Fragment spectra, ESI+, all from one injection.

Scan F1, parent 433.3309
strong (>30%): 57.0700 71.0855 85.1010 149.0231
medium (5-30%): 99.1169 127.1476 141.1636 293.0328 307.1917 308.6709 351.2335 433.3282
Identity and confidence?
Ion C27H45O4+, likely [M+H]+ of C27H44O4; structure open. Class: Benzene and substituted derivatives. Estimated probability 0.90. Observed at 63 s.
Peak formulas, by exact mass: 433.3282: C27H45O4+ precursor; 149.0231: C8H5O3+; 141.1636: C10H21+; 127.1476: C9H19+; 99.1169: C7H15+; 85.1010: C6H13+; 71.0855: C5H11+; 57.0700: C4H9+
Possible structures for C27H44O4 [M+H]+ (probability): CC(C)CCCCCCCOC(=O)c1ccccc1C(=O)OCCCCCCC(C)C: 14%; 2-O-decyl 1-O-nonyl benzene-1,2-dicarboxylate, CCCCCCCCCCOC(=O)c1ccccc1C(=O)OCCCCCCCCC: 9%; none of these: 77%

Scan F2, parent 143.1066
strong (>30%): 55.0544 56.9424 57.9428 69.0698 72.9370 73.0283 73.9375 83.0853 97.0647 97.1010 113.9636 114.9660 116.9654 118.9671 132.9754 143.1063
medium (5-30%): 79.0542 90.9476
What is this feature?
Ion C8H15O2+, likely [M+H]+ of C8H14O2; structure open. Observed at 63 s.

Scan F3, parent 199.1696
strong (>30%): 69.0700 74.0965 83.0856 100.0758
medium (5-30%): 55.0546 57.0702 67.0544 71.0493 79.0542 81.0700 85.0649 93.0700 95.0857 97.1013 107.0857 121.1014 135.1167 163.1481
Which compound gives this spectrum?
Ion C12H23O2+, likely [M+H]+ of C12H22O2; structure open. Estimated probability 0.72. Observed at 68 s.
Peak formulas, by exact mass: 163.1481: C12H19+ (loss of 2 H2O); 135.1167: C10H15+ (loss of C2H8O2); 121.1014: C9H13+ (loss of C3H10O2); 107.0857: C8H11+ (loss of C4H12O2); 97.1013: C7H13+ (loss of C5H10O2); 95.0857: C7H11+ (loss of C5H12O2); 93.0700: C7H9+ (loss of C5H14O2); 85.0649: C5H9O+ (loss of C7H14O); 83.0856: C6H11+ (loss of C6H12O2); 81.0700: C6H9+ (loss of C6H14O2); 79.0542: C6H7+ (loss of C6H16O2); 71.0493: C4H7O+ (loss of C8H16O); 69.0700: C5H9+ (loss of C7H14O2); 67.0544: C5H7+ (loss of C7H16O2); 57.0702: C4H9+ (loss of C8H14O2); 55.0546: C4H7+ (loss of C8H16O2)

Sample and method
Sample origin: Mus musculus
MS platform: Q Exactive
Dataset: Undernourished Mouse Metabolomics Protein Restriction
